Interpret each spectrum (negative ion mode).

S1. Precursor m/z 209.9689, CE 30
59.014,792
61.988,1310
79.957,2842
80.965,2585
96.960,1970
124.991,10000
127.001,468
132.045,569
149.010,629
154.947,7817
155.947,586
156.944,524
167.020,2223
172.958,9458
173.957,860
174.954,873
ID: Reads as inorganic or metal-containing ion. The spectrum may be mixed. Elutes at 44 s.

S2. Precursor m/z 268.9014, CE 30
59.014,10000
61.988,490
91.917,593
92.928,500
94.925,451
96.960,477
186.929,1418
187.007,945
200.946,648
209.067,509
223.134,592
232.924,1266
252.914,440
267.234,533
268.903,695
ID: Reads as inorganic or metal-containing ion. This scan alone may not settle the call. Elutes at 47 s.

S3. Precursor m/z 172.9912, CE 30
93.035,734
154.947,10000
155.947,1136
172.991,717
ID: The ion is C6H5O4S-. Much of the strong signal is not assigned to this ion. The spectrum may be mixed. Elutes at 44 s.

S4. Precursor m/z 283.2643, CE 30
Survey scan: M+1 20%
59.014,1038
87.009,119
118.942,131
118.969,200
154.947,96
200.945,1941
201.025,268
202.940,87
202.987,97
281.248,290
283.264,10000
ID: C18H35O2-; most likely C18H36O2 as [M-H]-. No structure assigned. Elutes at 46 s.

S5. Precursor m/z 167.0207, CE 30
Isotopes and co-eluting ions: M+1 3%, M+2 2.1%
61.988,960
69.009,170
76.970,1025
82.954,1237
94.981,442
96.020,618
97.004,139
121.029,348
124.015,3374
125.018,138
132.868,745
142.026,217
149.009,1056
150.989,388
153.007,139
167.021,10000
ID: The ion is C5H3N4O3-. Elutes at 46 s.

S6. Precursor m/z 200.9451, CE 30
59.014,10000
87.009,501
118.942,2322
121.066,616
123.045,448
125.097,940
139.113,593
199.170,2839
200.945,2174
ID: Unassigned. Elutes at 44 s.

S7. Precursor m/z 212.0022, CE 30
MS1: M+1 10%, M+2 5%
59.935,377
79.957,6934
80.965,5283 <HO3S->
91.918,396
92.928,625
96.960,856 <HO4S->
124.991,892
129.056,495
132.046,1288 <C8H6NO->
133.066,2776
153.017,484
154.918,645
154.947,2754
156.944,685
159.098,401
172.957,2676
173.957,728
174.955,1156
212.002,10000 <C8H6NO4S- precursor>
ID: [M-H]- of C8H7NO4S; best candidate, uncertain: Indoxyl sulfate, O=S(=O)(O)Oc1c[nH]c2ccccc12. Likely class: Organic sulfuric acids and derivatives. Elutes at 46 s.
Structure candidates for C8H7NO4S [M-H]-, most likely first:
- Indoxyl sulfate, O=S(=O)(O)Oc1c[nH]c2ccccc12: 53%
- not listed: 47%

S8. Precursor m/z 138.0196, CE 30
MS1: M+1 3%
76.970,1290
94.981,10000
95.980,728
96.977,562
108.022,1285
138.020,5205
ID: The ion is C6H4NO3-. Much of the strong signal is not assigned to this ion. Elutes at 40 s.

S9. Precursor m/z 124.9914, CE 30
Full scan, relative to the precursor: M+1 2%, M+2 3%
59.014,1223 <C2H3O2->
96.960,10000 <HO4S- hydrogen sulfate>
124.991,6392 <C2H5O4S- precursor>
ID: [M-H]- of C2H6O4S, probably Ethyl sulfate, CCOS(=O)(=O)O. Likely class: Organic sulfuric acids and derivatives. Elutes at 46 s.
Structure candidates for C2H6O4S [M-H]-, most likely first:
- Ethyl sulfate, CCOS(=O)(=O)O: 88%
- not listed: 12%

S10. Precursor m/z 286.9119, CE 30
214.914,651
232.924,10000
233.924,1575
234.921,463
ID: Reads as inorganic or metal-containing ion. Elutes at 45 s.

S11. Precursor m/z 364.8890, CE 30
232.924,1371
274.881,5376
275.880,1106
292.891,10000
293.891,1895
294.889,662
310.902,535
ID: Reads as inorganic or metal-containing ion. Elutes at 46 s.

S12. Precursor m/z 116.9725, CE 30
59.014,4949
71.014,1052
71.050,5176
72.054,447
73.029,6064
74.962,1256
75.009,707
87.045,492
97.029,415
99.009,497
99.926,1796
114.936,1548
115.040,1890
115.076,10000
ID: Losses from the precursor: C2H2O to 74.962. Elutes at 49 s.

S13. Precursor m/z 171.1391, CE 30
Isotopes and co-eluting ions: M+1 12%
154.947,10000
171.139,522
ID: C10H19O2-; most likely C10H20O2 as [M-H]-. No structure assigned. Much of the strong signal is not assigned to this ion. Elutes at 37 s.

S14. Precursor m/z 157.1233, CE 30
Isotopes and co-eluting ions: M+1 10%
59.014,6553 <C2H3O2->
60.017,422
96.960,2372
97.066,287 <C6H9O->
98.956,450
100.934,864
113.061,566 <C6H9O2->
115.921,1499
123.902,273
154.947,467
155.002,430
157.123,10000 <C9H17O2- precursor>
ID: Best ion formula, uncertain: C9H17O2-. Elutes at 47 s.
Structure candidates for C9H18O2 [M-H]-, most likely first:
- Methyl n-octanoate, CCCCCCCC(=O)OC: 9%
- Heptyl acetate, CCCCCCCOC(C)=O: 9%
- not listed: 82%

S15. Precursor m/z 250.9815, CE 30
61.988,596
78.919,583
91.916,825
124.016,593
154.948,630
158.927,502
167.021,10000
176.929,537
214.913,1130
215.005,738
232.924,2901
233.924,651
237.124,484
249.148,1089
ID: Reads as inorganic or metal-containing ion. This scan alone may not settle the call. Elutes at 48 s.

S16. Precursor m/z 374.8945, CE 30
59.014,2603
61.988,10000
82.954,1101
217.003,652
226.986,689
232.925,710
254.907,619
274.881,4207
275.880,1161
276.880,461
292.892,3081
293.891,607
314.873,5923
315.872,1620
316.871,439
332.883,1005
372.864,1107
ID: Reads as inorganic or metal-containing ion. Elutes at 40 s.

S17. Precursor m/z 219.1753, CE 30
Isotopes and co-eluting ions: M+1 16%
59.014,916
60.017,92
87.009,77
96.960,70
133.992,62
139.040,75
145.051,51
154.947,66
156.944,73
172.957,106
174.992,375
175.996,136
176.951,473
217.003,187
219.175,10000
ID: Unassigned. Elutes at 47 s.

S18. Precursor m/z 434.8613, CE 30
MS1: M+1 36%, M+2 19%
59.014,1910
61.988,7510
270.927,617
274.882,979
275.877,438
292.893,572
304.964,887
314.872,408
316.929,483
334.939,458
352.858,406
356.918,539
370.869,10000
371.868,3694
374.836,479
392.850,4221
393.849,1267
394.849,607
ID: Reads as inorganic or metal-containing ion. Elutes at 39 s.

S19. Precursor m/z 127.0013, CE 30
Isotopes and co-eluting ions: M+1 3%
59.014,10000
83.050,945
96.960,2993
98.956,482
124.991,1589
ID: Low-mass fragments fit 59.014 C2H3O2-. Elutes at 49 s.

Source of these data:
Source: Homo sapiens
Instrument: Thermo Q Exactive Orbitrap
Preparation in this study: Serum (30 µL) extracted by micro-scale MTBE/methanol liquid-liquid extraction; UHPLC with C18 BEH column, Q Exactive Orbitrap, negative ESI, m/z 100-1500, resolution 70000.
Material: blood serum
Treatment: placebo
Clinical group: healthy control
This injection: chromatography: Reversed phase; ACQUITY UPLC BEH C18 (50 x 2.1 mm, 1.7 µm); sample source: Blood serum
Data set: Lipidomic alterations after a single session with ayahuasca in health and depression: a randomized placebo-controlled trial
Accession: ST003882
